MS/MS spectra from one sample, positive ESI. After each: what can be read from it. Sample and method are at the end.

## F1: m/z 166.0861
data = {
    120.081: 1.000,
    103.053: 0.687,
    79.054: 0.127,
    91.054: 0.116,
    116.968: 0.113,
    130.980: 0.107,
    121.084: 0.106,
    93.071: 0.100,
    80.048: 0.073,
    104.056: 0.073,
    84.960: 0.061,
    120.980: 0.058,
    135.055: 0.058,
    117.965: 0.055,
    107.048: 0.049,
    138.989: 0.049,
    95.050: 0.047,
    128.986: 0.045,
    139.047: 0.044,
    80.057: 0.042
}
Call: [M+H]+ of C9H11NO2, probably Phenylalanine, NC(Cc1ccccc1)C(=O)O. Class: Carboxylic acids and derivatives. This scan alone may not settle the call. Estimated probability 0.89. It comes off at 1.0 min.
Peak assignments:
  120.081 C8H10N+ phenylalanine immonium
  107.048 C7H7O+ (loss of C2H5NO)
  103.053 C8H7+ (loss of CH5NO2)
  95.050 C6H7O+ (loss of C3H5NO)
  93.071 C7H9+ (loss of C2H3NO2)
  91.054 C7H7+ benzyl/tropylium
  79.054 C6H7+ (loss of C3H5NO2)
Ranked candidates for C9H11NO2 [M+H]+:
  Phenylalanine, NC(Cc1ccccc1)C(=O)O (89%)
  none of these (11%)

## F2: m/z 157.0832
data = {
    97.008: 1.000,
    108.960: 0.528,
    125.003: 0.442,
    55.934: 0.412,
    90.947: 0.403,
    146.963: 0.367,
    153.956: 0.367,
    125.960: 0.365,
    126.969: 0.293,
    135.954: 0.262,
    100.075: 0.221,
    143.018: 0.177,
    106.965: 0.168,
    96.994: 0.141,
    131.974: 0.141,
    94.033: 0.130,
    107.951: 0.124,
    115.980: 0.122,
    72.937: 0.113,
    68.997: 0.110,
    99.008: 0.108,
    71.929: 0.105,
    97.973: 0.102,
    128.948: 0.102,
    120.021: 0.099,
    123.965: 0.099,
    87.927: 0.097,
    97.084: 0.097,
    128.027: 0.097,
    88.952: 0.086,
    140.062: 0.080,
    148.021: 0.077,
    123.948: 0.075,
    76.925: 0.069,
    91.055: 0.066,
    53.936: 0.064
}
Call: Ion formula probably C6H14NaO3+. The call may need more than this one scan. Much of the strong signal is not assigned to this ion. It comes off at 1.1 min.

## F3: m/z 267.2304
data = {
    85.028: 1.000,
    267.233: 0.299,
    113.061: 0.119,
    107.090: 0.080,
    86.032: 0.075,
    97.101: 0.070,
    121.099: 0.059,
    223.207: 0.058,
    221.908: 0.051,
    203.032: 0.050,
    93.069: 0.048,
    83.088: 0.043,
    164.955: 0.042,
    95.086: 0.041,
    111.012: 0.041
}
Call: The ion is C17H31O2+. This scan alone may not settle the call. Estimated probability 0.93. It comes off at 1.1 min.
Peak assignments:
  267.233 C17H31O2+ (precursor)
  223.207 C15H27O+ (loss of C2H4O)
  97.101 C7H13+
  95.086 C7H11+
  85.028 C4H5O2+
Ranked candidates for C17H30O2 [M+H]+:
  Hydroprene, CCOC(=O)C=C(C)C=CCC(C)CCCC(C)C (38%)
  CC(=O)CC1C(C)(O)CCC2C(C)(C)CCCC21C (3%)
  none of these (59%)

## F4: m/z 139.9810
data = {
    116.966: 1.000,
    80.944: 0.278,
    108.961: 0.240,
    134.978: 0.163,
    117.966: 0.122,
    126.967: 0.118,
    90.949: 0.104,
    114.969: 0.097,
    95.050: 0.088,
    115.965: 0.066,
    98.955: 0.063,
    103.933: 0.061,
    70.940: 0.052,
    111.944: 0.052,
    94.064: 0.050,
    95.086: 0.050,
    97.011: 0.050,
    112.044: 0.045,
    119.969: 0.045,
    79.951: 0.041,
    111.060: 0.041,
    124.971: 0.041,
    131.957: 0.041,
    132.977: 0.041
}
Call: Reads as inorganic or metal-containing ion. Estimated probability 0.65. It comes off at 1.5 min.

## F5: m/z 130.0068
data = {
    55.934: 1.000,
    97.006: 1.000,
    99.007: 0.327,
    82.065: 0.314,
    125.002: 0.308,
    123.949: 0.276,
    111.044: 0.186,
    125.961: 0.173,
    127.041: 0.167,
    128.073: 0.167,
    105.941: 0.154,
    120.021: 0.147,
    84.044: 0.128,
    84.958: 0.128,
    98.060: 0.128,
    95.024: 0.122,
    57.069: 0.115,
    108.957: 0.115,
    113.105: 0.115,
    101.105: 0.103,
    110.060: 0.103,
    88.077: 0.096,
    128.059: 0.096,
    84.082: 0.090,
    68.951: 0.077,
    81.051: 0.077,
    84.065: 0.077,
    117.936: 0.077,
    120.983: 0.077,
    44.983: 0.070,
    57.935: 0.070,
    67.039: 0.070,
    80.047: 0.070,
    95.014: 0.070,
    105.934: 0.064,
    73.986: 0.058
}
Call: Not annotated. It comes off at 1.6 min.

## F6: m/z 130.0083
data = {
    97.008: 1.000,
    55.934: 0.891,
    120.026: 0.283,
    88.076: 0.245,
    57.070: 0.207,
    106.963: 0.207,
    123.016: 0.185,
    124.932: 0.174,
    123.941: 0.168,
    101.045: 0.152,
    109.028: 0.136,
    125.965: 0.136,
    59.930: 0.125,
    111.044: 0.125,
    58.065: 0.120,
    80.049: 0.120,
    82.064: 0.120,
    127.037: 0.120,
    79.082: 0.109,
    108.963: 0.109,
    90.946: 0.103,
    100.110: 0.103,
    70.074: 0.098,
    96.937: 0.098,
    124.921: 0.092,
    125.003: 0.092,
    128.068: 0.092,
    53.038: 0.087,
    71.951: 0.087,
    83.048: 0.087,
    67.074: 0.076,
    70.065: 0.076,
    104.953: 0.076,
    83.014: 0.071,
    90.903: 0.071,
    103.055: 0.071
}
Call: Unknown. It comes off at 1.7 min.

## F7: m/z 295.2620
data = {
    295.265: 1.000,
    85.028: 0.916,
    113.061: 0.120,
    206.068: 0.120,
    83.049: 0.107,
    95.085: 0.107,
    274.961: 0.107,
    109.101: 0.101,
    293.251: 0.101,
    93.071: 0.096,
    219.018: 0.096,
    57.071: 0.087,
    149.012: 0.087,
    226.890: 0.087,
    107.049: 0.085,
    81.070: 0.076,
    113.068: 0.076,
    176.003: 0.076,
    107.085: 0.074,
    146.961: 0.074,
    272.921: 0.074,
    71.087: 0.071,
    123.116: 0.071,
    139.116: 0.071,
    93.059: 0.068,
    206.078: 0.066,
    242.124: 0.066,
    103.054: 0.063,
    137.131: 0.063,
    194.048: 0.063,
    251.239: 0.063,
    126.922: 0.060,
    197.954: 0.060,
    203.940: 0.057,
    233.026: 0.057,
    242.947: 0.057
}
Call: Candidate ion formulas, none certain: C19H35O2+ 0.45. By mass alone: 123.116 C9H15+, 109.101 C8H13+, 107.085 C8H11+, 95.085 C7H11+, 85.028 C4H5O2+, 81.070 C6H9+. It comes off at 2.0 min.

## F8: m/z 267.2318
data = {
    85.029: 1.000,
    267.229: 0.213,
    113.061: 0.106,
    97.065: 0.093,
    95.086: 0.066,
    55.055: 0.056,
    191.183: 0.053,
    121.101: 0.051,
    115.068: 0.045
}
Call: The ion is C17H31O2+. This scan alone may not settle the call. Estimated probability 0.92. It comes off at 2.1 min.
Peak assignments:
  267.229 C17H31O2+ (precursor)
  121.101 C9H13+
  97.065 C6H9O+
  95.086 C7H11+
  85.029 C4H5O2+
Ranked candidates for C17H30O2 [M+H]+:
  Hydroprene, CCOC(=O)C=C(C)C=CCC(C)CCCC(C)C (39%)
  2-dodecyl-2,3-dihydropyran-6-one, CCCCCCCCCCCCC1CC=CC(=O)O1 (3%)
  none of these (58%)

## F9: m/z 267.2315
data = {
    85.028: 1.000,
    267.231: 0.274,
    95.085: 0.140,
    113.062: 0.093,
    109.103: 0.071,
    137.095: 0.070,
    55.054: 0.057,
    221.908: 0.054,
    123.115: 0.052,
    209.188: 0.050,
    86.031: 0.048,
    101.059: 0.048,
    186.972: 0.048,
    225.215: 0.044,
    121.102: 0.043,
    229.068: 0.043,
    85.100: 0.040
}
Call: Likely formula C17H30O2 ([M+H]+, ion C17H31O2+). Estimated probability 0.73. It comes off at 2.5 min.
Peak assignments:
  267.231 C17H31O2+ (precursor)
  137.095 C9H13O+
  121.102 C9H13+
  101.059 C5H9O2+
  95.085 C7H11+
  85.028 C4H5O2+
  55.054 C4H7+
Ranked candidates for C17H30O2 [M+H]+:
  Hydroprene, CCOC(=O)C=C(C)C=CCC(C)CCCC(C)C (49%)
  propan-2-yl 3,7,10-trimethylundeca-2,4-dienoate, CC(C=CCC(C)CCC(C)C)=CC(=O)OC(C)C (5%)
  tridecyl but-3-ynoate, C#CCC(=O)OCCCCCCCCCCCCC (4%)
  none of these (42%)

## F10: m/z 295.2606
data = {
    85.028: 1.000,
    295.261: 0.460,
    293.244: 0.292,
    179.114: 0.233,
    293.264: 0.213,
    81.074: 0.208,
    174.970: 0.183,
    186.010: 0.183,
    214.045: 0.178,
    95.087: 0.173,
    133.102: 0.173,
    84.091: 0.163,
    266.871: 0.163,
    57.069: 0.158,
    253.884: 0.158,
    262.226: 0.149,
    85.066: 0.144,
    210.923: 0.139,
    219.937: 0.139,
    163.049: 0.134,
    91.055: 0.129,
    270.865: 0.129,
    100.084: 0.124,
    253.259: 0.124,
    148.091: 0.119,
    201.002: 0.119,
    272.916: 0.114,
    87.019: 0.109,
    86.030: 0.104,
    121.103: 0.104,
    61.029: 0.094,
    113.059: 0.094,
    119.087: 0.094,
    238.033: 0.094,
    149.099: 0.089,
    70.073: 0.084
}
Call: Ion formula probably C19H35O2+. This scan alone may not settle the call. Much of the strong signal is not assigned to this ion. It comes off at 2.6 min.

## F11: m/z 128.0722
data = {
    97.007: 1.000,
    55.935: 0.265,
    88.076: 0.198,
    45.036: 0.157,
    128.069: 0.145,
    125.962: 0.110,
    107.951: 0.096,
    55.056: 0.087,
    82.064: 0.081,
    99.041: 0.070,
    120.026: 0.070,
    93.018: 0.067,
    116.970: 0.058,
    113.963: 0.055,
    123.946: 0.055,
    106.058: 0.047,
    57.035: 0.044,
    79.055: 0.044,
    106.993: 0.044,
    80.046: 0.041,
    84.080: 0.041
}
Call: By mass alone: 88.076 C4H10NO+. It comes off at 2.8 min.

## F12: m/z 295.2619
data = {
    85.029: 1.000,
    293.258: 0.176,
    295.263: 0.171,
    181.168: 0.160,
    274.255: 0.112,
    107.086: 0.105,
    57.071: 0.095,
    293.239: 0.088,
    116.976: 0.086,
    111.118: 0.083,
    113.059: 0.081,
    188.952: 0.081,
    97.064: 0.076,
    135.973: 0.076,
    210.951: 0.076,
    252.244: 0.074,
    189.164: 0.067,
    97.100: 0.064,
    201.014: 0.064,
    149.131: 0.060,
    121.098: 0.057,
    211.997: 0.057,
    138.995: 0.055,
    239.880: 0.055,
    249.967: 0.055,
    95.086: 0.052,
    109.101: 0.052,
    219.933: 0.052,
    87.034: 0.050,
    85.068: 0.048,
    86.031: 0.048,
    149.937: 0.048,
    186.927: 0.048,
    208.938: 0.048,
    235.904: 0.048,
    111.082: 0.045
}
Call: Ion formula probably C19H35O2+. Estimated probability 0.69. It comes off at 3.2 min.
Peak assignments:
  113.059 C6H9O2+
  109.101 C8H13+
  107.086 C8H11+
  97.064 C6H9O+
  95.086 C7H11+
  85.029 C4H5O2+
  57.071 C4H9+
Ranked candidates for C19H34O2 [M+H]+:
  Sterculic acid, CCCCCCCCC1=C(CCCCCCCC(=O)O)C1 (7%)
  6-methyl-2-tridecyl-2,3-dihydropyran-4-one, CCCCCCCCCCCCCC1CC(=O)C=C(C)O1 (4%)
  none of these (89%)

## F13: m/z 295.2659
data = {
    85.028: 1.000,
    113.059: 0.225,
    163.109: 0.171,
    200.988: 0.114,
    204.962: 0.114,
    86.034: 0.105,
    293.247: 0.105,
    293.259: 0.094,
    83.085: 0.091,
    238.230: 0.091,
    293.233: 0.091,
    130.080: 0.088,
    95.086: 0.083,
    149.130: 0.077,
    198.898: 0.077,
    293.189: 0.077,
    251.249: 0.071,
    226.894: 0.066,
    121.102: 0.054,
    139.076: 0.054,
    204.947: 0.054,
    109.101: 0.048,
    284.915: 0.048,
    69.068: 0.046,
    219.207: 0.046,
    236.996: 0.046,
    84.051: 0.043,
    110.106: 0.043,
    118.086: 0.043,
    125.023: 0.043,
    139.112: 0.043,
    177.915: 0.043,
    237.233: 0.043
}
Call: By mass alone: 139.076 C8H11O2+, 95.086 C7H11+, 85.028 C4H5O2+, 83.085 C6H11+. It comes off at 3.3 min.

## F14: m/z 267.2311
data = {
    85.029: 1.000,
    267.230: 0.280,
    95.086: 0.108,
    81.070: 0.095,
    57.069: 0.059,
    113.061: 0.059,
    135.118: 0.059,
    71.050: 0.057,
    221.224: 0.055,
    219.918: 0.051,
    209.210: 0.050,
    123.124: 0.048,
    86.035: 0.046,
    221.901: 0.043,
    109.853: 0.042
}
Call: Ion formula probably C17H31O2+. This scan alone may not settle the call. Estimated probability 0.85. It comes off at 3.5 min.
Peak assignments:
  267.230 C17H31O2+ (precursor)
  135.118 C10H15+
  113.061 C6H9O2+
  95.086 C7H11+
  85.029 C4H5O2+
  81.070 C6H9+
  71.050 C4H7O+
  57.069 C4H9+
Ranked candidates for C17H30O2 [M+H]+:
  Hydroprene, CCOC(=O)C=C(C)C=CCC(C)CCCC(C)C (33%)
  none of these (67%)

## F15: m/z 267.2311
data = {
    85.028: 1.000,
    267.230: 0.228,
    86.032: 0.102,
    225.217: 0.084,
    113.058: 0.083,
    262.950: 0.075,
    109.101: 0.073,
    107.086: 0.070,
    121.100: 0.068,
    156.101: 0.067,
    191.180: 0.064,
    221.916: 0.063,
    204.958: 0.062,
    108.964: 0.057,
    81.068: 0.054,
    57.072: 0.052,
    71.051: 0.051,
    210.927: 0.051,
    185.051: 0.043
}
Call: Likely formula C17H30O2 ([M+H]+, ion C17H31O2+). Estimated probability 0.79. It comes off at 3.9 min.
Peak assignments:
  191.180 C14H23+ (loss of C3H8O2)
  109.101 C8H13+
  107.086 C8H11+
  85.028 C4H5O2+
Ranked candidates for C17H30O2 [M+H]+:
  Hydroprene, CCOC(=O)C=C(C)C=CCC(C)CCCC(C)C (49%)
  none of these (51%)

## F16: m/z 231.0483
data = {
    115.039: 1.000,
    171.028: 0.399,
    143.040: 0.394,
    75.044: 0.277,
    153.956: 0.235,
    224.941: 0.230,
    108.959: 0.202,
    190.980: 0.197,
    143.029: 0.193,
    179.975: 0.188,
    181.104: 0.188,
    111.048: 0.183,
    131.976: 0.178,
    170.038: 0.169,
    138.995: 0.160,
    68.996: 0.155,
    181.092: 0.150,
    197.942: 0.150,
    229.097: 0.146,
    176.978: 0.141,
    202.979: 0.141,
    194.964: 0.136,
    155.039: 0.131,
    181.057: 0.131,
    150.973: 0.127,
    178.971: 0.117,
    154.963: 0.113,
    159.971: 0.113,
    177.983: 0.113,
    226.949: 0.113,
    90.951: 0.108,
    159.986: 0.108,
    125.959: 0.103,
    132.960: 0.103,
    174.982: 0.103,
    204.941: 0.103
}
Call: The ion is C9H11O7+. This scan alone may not settle the call. Much of the strong signal is not assigned to this ion. It comes off at 4.1 min.

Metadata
Organism or sample type: Dictyotales
MS platform: UHPLC-ESI-MS qTof
Preparation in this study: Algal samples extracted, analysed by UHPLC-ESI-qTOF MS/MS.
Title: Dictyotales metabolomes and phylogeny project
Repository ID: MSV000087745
